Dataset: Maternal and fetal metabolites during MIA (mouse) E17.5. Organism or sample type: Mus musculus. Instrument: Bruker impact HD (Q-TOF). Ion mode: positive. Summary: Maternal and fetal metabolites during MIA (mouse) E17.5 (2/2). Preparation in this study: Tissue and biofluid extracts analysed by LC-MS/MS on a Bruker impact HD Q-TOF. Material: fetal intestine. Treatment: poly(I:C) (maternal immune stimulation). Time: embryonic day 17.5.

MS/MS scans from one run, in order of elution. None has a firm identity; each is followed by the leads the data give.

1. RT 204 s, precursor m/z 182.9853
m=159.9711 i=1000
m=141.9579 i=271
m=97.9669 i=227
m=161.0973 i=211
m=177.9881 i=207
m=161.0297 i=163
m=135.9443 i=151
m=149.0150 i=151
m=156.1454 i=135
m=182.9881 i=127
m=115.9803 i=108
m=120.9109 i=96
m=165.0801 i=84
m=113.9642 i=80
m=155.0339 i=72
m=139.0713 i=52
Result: Reads as inorganic or metal-containing ion. This scan alone may not settle the call.

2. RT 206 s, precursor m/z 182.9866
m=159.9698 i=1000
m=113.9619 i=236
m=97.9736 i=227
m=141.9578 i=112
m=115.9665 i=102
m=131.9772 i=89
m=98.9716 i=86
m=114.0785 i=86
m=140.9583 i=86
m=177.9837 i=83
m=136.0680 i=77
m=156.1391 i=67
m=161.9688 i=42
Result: Reads as inorganic or metal-containing ion.

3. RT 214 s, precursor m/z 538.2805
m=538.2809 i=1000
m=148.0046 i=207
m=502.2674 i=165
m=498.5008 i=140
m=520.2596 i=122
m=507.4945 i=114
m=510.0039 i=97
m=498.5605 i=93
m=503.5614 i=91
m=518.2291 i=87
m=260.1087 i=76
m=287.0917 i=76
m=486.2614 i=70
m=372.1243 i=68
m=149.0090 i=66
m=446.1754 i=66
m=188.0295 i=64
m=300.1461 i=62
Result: Tentative composition C26H45NNaO7S+.

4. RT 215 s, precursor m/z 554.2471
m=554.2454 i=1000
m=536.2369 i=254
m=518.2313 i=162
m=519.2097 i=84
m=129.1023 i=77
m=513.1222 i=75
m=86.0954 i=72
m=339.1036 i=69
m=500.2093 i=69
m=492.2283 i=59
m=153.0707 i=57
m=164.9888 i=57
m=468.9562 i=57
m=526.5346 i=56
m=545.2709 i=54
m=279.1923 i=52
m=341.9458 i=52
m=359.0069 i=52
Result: Losses from the precursor: H2O to 536.2369, H2O + NH3 to 519.2097. No confident formula. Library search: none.

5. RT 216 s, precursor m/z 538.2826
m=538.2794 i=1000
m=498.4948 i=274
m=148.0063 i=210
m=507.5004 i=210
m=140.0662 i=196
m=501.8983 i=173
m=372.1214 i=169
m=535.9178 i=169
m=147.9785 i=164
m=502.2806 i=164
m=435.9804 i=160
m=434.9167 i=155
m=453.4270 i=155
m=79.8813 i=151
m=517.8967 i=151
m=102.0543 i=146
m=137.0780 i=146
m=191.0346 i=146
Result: Tentative composition C26H45NNaO7S+.

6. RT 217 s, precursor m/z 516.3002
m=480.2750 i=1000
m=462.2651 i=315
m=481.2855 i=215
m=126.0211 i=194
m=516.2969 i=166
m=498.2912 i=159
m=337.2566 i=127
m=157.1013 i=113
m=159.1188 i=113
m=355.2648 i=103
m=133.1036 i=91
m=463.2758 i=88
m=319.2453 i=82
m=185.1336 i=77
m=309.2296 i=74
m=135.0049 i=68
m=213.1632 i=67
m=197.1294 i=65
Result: The ion is C26H46NO7S+.
Peak assignments: 516.2969 C26H46NO7S+ (precursor); 498.2912 C26H44NO6S+ (H2O lost); 481.2855 C26H43NO5S+•; 337.2566 C21H37OS+ (C5H9NO6 lost); 319.2453 C21H35S+ (C5H11NO7 lost); 213.1632 C16H21+; 185.1336 C14H17+; 157.1013 C12H13+; 126.0211 C2H8NO3S+

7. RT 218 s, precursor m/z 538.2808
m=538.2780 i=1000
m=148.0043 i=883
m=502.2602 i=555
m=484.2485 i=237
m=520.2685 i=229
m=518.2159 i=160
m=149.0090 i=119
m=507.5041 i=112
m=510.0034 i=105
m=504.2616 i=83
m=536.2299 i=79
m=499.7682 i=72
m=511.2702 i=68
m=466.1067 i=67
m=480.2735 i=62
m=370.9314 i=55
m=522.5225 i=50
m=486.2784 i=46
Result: Tentatively Taurocholic acid, CC(CCC(=O)NCCS(=O)(=O)O)C1CCC2C3C(O)CC4CC(O)CCC4(C)C3CC(O)C12C or a related isomer (C26H45NO7S, [M+Na]+).
Peak assignments: 538.2780 C26H45NNaO7S+ (precursor); 520.2685 C26H43NNaO6S+ (H2O lost); 511.2702 C25H44NaO7S+ (HCN lost); 480.2735 C24H43NNaO5S+ (C2H2O2 lost); 148.0043 C2H7NNaO3S+

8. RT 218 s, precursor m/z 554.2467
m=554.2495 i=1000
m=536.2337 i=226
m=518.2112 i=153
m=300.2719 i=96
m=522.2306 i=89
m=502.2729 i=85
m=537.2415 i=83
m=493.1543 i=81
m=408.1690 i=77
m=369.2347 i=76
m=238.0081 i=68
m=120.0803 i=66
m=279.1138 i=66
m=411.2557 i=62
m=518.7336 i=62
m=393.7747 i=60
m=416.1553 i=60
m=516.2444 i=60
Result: Losses from the precursor: H2O to 536.2337. Low-mass fragments fit 120.0803 C8H10N+. Often a marker: 120.0803 (phenylalanine immonium); isomers are possible. No confident formula. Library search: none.

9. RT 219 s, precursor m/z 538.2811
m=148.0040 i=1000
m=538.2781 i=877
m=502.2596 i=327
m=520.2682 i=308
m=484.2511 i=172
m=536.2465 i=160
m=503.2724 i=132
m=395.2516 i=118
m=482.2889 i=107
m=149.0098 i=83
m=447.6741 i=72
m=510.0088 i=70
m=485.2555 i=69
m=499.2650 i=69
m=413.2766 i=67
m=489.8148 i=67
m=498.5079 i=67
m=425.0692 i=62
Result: Ion C26H45NNaO7S+, likely [M+Na]+ of C26H45NO7S; structure open.
Peak assignments: 538.2781 C26H45NNaO7S+ (precursor); 520.2682 C26H43NNaO6S+ (H2O lost); 482.2889 C24H45NNaO5S+ (C2O2 lost); 395.2516 C22H37NO3S+•

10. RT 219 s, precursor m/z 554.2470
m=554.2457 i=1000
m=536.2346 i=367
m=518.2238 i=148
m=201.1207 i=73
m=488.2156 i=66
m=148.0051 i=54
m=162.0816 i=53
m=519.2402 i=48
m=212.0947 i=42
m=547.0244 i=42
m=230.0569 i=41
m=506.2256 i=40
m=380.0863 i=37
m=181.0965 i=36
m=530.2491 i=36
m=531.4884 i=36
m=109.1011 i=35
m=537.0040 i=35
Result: Losses from the precursor: H2O to 536.2346, 2 H2O to 518.2238. Low-mass fragments fit 109.1011 C8H13+. No confident formula. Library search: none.

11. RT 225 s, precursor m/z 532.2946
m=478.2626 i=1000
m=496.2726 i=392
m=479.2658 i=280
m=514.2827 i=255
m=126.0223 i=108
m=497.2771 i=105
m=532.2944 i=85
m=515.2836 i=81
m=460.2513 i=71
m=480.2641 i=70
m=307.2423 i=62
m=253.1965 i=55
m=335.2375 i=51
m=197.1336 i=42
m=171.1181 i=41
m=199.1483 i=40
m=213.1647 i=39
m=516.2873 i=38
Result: Tentatively CC(CC(O)C(=O)NCCS(=O)(=O)O)C1CCC2C3C(O)CC4CC(O)CCC4(C)C3CC(O)C12C or a related isomer (C26H45NO8S, [M+H]+).
Ranked candidates for C26H45NO8S [M+H]+: 0.16 CC(CC(O)C(=O)NCCS(=O)(=O)O)C1CCC2C3C(O)CC4CC(O)CCC4(C)C3CC(O)C12C; 0.03 CC(CC(O)C(=O)NCCS(=O)(=O)O)C1CC(O)C2C3C(O)CC4CC(O)CCC4(C)C3CCC12C; 0.81 not listed
Peak assignments: 532.2944 C26H46NO8S+ (precursor); 514.2827 C26H44NO7S+ (H2O lost); 496.2726 C26H42NO6S+ (2 H2O lost); 480.2641 C22H42NO8S+ (C4H4 lost); 478.2626 C26H40NO5S+ (3 H2O lost); 460.2513 C26H38NO4S+ (H8O4 lost); 335.2375 C24H31O+ (C2H15NO7S lost); 307.2423 C23H31+; 253.1965 C19H25+; 199.1483 C15H19+; 197.1336 C15H17+; 171.1181 C13H15+; 126.0223 C2H8NO3S+

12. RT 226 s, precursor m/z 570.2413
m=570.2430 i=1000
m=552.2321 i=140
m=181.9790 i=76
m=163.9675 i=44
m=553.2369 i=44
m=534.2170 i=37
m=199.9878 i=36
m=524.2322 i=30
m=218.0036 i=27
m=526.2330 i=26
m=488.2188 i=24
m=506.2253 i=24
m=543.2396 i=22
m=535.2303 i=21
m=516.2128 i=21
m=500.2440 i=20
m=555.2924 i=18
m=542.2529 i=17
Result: Losses from the precursor: H2O to 552.2321, CH2O2 + H2O to 506.2253. No confident formula. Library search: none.

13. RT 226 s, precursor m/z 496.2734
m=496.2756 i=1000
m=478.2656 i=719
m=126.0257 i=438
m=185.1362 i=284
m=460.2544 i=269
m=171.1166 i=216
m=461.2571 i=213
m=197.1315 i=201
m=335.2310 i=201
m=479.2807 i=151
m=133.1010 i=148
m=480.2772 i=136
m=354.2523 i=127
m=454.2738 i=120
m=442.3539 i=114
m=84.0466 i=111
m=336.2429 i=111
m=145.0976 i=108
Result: Tentative composition C26H42NO6S+.
Ranked candidates for C26H43NO7S [M+H-H2O]+: 0.14 7-oxo-taurodeoxycholate, CC(CCC(=O)NCCS(=O)(=O)O)C1CCC2C3C(=O)CC4CC(O)CCC4(C)C3CC(O)C12C; 0.86 not listed
Peak assignments: 496.2756 C26H42NO6S+ (precursor); 478.2656 C26H40NO5S+ (H2O lost); 461.2571 C26H39NO4S+•; 460.2544 C26H38NO4S+ (2 H2O lost); 454.2738 C25H42O5S+•; 197.1315 C15H17+; 185.1362 C11H21S+; 171.1166 C13H15+; 133.1010 C10H13+

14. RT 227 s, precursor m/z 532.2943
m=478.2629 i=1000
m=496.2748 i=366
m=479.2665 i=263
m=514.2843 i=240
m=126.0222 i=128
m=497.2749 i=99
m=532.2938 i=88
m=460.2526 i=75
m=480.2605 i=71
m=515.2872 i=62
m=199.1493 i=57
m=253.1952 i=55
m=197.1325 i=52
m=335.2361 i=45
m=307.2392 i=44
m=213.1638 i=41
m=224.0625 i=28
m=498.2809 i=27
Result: Tentatively CC(CC(O)C(=O)NCCS(=O)(=O)O)C1CCC2C3C(O)CC4CC(O)CCC4(C)C3CC(O)C12C or a related isomer (C26H45NO8S, [M+H]+).
Ranked candidates for C26H45NO8S [M+H]+: 0.16 CC(CC(O)C(=O)NCCS(=O)(=O)O)C1CCC2C3C(O)CC4CC(O)CCC4(C)C3CC(O)C12C; 0.03 CC(CC(O)C(=O)NCCS(=O)(=O)O)C1CC(O)C2C3C(O)CC4CC(O)CCC4(C)C3CCC12C; 0.81 not listed
Peak assignments: 532.2938 C26H46NO8S+ (precursor); 514.2843 C26H44NO7S+ (H2O lost); 496.2748 C26H42NO6S+ (2 H2O lost); 480.2605 C22H42NO8S+ (C4H4 lost); 478.2629 C26H40NO5S+ (3 H2O lost); 460.2526 C26H38NO4S+ (H8O4 lost); 335.2361 C24H31O+ (C2H15NO7S lost); 253.1952 C19H25+; 213.1638 C16H21+; 199.1493 C15H19+; 197.1325 C15H17+; 126.0222 C2H8NO3S+

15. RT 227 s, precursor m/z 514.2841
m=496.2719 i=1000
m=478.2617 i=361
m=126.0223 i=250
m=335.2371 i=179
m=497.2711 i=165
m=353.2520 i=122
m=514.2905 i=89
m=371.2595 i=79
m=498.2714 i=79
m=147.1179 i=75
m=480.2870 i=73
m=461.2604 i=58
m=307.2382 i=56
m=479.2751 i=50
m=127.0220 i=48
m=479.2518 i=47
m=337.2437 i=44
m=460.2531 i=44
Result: Ion C26H44NO7S+, likely [M+H]+ of C26H43NO7S; structure open. Class: Steroids and steroid derivatives.
Ranked candidates for C26H43NO7S [M+H]+: 0.11 CC(CCC(=O)NCCS(=O)(=O)O)C1CCC2C3C(=O)C(O)C4CC(O)CCC4(C)C3CCC12C (in silico); 0.09 7-oxo-taurodeoxycholate, CC(CCC(=O)NCCS(=O)(=O)O)C1CCC2C3C(=O)CC4CC(O)CCC4(C)C3CC(O)C12C; 0.80 not listed
Peak assignments: 496.2719 C26H42NO6S+ (H2O lost); 478.2617 C26H40NO5S+ (2 H2O lost); 460.2531 C26H38NO4S+ (3 H2O lost); 371.2595 C24H35O3+ (C2H9NO4S lost); 335.2371 C24H31O+ (C2H13NO6S lost); 147.1179 C11H15+; 127.0220 C6H7OS+; 126.0223 C2H8NO3S+

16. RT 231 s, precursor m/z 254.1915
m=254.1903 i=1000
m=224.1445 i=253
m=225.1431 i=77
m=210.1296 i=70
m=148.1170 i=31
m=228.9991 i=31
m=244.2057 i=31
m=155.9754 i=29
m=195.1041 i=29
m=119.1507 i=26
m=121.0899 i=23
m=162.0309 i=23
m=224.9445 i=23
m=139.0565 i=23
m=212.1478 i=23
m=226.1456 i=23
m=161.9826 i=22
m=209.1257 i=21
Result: Tentative composition C18H24N+.

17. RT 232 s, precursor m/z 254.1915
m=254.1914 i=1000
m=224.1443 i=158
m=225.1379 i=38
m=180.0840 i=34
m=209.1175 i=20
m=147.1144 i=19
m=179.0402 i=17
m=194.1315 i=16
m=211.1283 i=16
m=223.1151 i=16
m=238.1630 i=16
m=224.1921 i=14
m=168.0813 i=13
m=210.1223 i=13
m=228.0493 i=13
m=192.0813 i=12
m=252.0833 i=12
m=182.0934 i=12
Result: Tentative composition C18H24N+.

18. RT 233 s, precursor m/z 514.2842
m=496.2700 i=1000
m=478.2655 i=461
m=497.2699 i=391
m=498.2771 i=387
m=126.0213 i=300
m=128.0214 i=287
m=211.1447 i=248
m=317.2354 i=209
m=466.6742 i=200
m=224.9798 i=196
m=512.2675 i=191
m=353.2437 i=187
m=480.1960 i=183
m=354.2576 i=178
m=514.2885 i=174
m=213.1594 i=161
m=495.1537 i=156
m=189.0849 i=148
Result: Tentative composition C26H44NO7S+.

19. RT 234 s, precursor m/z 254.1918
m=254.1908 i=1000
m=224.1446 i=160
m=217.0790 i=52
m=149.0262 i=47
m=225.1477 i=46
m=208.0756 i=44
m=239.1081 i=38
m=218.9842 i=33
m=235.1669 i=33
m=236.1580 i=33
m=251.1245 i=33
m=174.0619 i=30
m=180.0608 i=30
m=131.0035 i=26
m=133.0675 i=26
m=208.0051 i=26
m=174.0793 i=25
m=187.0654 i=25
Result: Tentative composition C18H24N+. This scan alone may not settle the call.

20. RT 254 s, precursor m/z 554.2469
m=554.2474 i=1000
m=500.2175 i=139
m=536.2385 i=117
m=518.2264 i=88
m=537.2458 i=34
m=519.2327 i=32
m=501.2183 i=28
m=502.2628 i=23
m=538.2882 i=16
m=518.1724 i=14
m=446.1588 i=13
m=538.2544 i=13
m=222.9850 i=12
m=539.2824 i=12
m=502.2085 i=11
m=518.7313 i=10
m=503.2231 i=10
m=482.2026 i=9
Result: Losses from the precursor: H2O to 536.2385, 2 H2O to 518.2264, 3 H2O to 500.2175. Candidate ion formulas, none certain: C30H34F2N3O5+ (71% of fragment height); C27H35F3N3O6+ (71% of fragment height); C27H37N3NaO8+ (71% of fragment height). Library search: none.

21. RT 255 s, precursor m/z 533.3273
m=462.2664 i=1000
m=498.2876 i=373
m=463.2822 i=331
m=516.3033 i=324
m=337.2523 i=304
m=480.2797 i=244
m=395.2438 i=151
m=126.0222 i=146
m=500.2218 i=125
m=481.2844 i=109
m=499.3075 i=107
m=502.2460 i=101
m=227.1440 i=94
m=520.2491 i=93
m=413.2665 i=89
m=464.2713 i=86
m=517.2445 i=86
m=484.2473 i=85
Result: [M+NH4]+ of C26H45NO7S; probably Taurocholic acid, CC(CCC(=O)NCCS(=O)(=O)O)C1CCC2C3C(O)CC4CC(O)CCC4(C)C3CC(O)C12C or a near isomer. Class: Steroids and steroid derivatives.
Ranked candidates for C26H45NO7S [M+NH4]+: 0.20 Taurocholic acid, CC(CCC(=O)NCCS(=O)(=O)O)C1CCC2C3C(O)CC4CC(O)CCC4(C)C3CC(O)C12C; 0.09 CC(CCC(=O)NCCS(=O)(=O)O)C1CCC2C3(O)CCC4CC(O)CCC4(C)C3CC(O)C12C; 0.05 CC(CCC(=O)NCCS(=O)(=O)O)C1CCC2C3C(O)CC4CC(O)CCC4(C)C3(O)CCC12C; 0.05 CC1CC(O)CC2CC(O)C3C(CC(O)C4(C)C(C(C)CCC(=O)NCCS(=O)(=O)O)CCC34)C12; 0.04 CC(CCC(=O)NCCS(=O)(=O)O)C1C(O)CC2C3C(O)CC4CC(O)CCC4(C)C3CCC21C; 0.57 not listed
Peak assignments: 516.3033 C26H46NO7S+ (NH3 lost); 498.2876 C26H44NO6S+ (H2O + NH3 lost); 480.2797 C26H42NO5S+ (2 H2O + NH3 lost); 463.2822 C22H43N2O6S+ (C4H6O lost); 462.2664 C26H40NO4S+ (H9NO3 lost); 395.2438 C22H35O6+ (C4H14N2OS lost); 227.1440 C16H19O+; 126.0222 C2H8NO3S+

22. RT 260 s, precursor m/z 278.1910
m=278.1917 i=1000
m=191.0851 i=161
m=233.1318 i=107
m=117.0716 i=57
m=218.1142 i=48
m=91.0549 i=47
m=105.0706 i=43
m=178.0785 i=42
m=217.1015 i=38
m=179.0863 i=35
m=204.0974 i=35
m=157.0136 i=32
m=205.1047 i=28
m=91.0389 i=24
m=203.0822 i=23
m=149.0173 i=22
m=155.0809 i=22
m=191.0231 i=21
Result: The ion is C20H24N+.

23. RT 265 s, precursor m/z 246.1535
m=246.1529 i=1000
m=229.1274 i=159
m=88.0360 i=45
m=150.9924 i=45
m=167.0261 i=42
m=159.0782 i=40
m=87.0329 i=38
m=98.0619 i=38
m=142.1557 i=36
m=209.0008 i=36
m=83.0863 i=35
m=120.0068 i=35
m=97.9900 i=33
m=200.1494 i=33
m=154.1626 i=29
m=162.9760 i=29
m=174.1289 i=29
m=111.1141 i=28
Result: Tentative composition C12H24NO2S+. This scan alone may not settle the call.

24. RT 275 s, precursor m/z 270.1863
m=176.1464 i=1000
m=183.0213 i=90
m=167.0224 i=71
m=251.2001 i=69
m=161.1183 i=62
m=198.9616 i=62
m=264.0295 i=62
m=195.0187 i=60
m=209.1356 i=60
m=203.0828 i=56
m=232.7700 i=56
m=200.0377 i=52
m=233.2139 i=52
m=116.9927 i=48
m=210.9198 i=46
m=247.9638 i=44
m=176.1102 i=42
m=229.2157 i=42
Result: The ion is C18H24NO+. This scan alone may not settle the call. Some main peaks are unassigned, so the spectrum may be mixed.

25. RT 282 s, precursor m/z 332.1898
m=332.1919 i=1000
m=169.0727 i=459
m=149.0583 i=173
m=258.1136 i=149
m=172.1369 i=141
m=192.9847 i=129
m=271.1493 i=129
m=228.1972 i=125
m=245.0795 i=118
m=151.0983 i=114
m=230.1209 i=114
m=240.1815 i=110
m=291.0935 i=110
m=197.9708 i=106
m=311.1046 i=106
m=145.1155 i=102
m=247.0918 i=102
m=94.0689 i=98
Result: No confident formula. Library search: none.
